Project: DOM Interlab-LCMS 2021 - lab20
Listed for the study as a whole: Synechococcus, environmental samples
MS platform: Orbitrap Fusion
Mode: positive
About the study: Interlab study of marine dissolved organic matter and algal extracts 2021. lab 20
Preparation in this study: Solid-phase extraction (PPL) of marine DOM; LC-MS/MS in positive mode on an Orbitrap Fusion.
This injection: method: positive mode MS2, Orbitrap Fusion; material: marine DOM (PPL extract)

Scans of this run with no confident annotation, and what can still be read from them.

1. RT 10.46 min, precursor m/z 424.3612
130.0853 (53), 133.0849 (493), 151.0952 (53, C6H15O4+), 177.1107 (143), 195.1212 (46, C8H19O5+), 239.1470 (451, C10H23O6+ (C12H27N lost)), 257.2454 (107), 301.2711 (50), 407.3337 (999, C22H47O6+ (NH3 lost))
Identity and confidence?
Likely Laureth-5, CCCCCCCCCCCCOCCOCCOCCOCCOCCO or a close isomer (C22H46O6, [M+NH4]+). Likely class: Organooxygen compounds.
Possible structures for C22H46O6 [M+NH4]+ (probability): 0.75 Laureth-5, CCCCCCCCCCCCOCCOCCOCCOCCOCCO; 0.04 CCCCCCCCCCC(C)OCCOCCOCCOCCOCCO; 0.21 something else

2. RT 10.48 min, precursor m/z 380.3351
130.0854 (55), 133.0849 (414), 151.0953 (84, C6H15O4+), 177.1108 (129), 195.1211 (568, C8H19O5+ (C12H27N lost)), 257.2454 (76), 363.3077 (999, C20H43O5+ (NH3 lost))
Identity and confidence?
Likely 3,6,9,12-Tetraoxatetracosan-1-ol, CCCCCCCCCCCCOCCOCCOCCOCCO or a close isomer (C20H42O5, [M+NH4]+). Likely class: Organooxygen compounds.
Possible structures for C20H42O5 [M+NH4]+ (probability): 0.77 3,6,9,12-Tetraoxatetracosan-1-ol, CCCCCCCCCCCCOCCOCCOCCOCCO; 0.04 2-[2-[2-[2-(3-methylundecoxy)ethoxy]ethoxy]ethoxy]ethanol, CCCCCCCCC(C)CCOCCOCCOCCOCCO; 0.19 something else

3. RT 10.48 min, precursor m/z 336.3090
130.0852 (110), 133.0849 (351), 151.0952 (999, C6H15O4+ (C12H27N lost)), 319.2812 (504, C18H39O4+ (NH3 lost))
What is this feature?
Likely Triethylene Glycol Monododecyl Ether, CCCCCCCCCCCCOCCOCCOCCO or a close isomer (C18H38O4, [M+NH4]+).
Possible structures for C18H38O4 [M+NH4]+ (probability): 0.77 Triethylene Glycol Monododecyl Ether, CCCCCCCCCCCCOCCOCCOCCO; 0.03 2-[2-[2-(10-methylundecoxy)ethoxy]ethoxy]ethanol, CC(C)CCCCCCCCCOCCOCCOCCO; 0.20 something else

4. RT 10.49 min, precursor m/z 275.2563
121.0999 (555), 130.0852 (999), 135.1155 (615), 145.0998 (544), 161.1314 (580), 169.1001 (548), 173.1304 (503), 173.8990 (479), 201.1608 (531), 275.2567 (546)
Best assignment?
No confident formula. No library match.

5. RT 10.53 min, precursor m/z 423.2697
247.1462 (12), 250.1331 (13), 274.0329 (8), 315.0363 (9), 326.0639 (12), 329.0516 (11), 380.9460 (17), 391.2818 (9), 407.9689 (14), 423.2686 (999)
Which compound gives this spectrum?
Best ion formula, uncertain: C22H40NaO6+. This ion alone may not settle the call.

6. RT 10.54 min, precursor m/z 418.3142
125.0952 (301, C8H13O+), 189.1106 (600, C9H17O4+), 203.1262 (999, C10H19O4+), 217.1416 (327, C11H21O4+), 231.1573 (341, C12H23O4+ (C10H21NO2 lost)), 245.1728 (477, C13H25O4+ (C9H19NO2 lost)), 259.1885 (331, C14H27O4+ (C8H17NO2 lost)), 319.2605 (273, C21H35O2+ (CH9NO4 lost)), 351.2868 (260), 387.2710 (378, C21H39O6+ (CH5N lost))
Annotation?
Best ion formula, uncertain: C22H44NO6+.

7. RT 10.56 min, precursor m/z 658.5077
133.0849 (767, C6H13O3+), 148.0390 (49), 177.1108 (293, C8H17O4+), 221.1367 (78, C10H21O5+), 283.1739 (56, C12H27O7+), 371.2249 (54, C16H35O9+), 415.2518 (68, C18H39O10+), 459.2767 (999, C20H43O11+ (C13H29N lost)), 658.5064 (535, precursor)
What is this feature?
Ion C33H72NO11+, likely [M+NH4]+ of C33H68O11; structure open.
Possible structures for C33H68O11 [M+NH4]+ (probability): 0.13 CCCCCCCCCCCC(C)OCCOCCOCCOCCOCCOCCOCCOCCOCCOCCO; 0.11 C13-Alcohol-10-ethoxylate, CCCCCCCCCCCCCOCCOCCOCCOCCOCCOCCOCCOCCOCCOCCO; 0.76 something else

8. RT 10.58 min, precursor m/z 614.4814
130.0853 (46), 133.0849 (688, C6H13O3+), 177.1107 (315, C8H17O4+), 221.1364 (60, C10H21O5+), 283.1729 (46, C12H27O7+), 327.1993 (59, C14H31O8+), 371.2253 (76, C16H35O9+), 415.2507 (999, C18H39O10+ (C13H29N lost)), 597.4526 (43, C31H65O10+ (NH3 lost)), 614.4800 (349, precursor)
Best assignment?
Ion C31H68NO10+, likely [M+NH4]+ of C31H64O10; structure open.
Possible structures for C31H64O10 [M+NH4]+ (probability): 0.05 CCCCCCCCCCCCCOCCOCCOCCOCCOCCOCCOCCOCCOCCO; 0.05 CCCCCCCC(CCCCC)OCCOCCOCCOCCOCCOCCOCCOCCOCCO; 0.03 CCCCCCCCCCCC(C)OCCOCCOCCOCCOCCOCCOCCOCCOCCO (in silico); 0.87 something else
